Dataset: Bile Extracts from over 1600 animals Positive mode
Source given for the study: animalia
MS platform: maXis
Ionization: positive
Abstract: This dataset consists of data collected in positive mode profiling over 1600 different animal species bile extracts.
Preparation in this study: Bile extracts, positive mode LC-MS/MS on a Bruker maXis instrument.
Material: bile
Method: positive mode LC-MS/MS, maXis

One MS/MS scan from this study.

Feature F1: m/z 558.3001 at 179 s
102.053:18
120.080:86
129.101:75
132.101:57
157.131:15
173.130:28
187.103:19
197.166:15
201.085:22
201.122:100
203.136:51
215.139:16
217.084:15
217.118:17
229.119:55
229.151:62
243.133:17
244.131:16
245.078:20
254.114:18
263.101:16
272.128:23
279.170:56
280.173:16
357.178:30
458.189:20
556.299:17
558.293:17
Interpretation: Low-mass fragments fit 120.080 C8H10N+, 102.053 C4H8NO2+. No formula scored well. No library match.
